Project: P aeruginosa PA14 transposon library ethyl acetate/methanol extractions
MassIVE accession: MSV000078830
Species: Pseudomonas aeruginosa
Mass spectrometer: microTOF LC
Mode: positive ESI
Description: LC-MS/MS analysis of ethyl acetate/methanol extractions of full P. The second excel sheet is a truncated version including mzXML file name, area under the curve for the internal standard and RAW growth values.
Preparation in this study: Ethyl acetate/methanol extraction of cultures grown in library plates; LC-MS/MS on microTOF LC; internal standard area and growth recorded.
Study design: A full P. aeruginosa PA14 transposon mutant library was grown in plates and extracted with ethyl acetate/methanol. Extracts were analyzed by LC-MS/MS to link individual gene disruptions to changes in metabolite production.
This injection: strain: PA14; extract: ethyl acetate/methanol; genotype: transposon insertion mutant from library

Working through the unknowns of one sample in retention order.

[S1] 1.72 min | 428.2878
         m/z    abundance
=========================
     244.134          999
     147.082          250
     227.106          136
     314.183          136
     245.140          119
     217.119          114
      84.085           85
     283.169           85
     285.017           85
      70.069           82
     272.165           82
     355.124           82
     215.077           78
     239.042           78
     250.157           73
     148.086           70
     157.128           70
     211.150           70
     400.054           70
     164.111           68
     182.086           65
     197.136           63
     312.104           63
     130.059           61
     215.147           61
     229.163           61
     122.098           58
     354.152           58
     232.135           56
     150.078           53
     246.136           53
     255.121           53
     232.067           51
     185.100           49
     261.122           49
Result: Best ion formula, uncertain: C20H38N5O5+. This ion alone may not settle the call. Some main peaks are unassigned, so the spectrum may be mixed.

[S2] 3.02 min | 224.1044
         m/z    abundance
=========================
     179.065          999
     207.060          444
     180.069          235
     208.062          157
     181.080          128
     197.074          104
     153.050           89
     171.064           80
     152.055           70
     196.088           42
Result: Best ion formula, uncertain: C13H11N4+. What was isolated is the M+1 isotope of that ion.

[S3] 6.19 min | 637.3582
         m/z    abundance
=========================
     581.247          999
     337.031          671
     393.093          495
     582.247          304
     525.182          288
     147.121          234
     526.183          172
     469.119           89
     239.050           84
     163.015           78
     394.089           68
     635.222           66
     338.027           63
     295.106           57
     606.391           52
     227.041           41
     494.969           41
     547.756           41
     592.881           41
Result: Best ion formula, uncertain: C33H53N2O8S+. The call may need more than this one scan. Some main peaks are unassigned, so the spectrum may be mixed.

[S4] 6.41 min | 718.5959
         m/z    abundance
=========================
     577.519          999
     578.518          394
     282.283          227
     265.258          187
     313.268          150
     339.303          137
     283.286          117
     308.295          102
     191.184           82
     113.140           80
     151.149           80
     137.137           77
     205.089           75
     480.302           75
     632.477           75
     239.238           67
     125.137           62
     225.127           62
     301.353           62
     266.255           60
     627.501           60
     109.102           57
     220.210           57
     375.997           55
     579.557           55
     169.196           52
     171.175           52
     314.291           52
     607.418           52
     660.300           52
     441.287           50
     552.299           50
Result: Best ion formula, uncertain: C44H80NO6+. Confidence 0.57.
Fragment ions: 109.102: C8H13+; 151.149: C11H19+; 169.196: C12H25+; 171.175: C11H23O+; 225.127: C16H17O+; 239.238: C16H31O+; 308.295: C20H38NO+; 339.303: C25H39+; 577.519: C37H69O4+; 578.518: C36H68NO4+
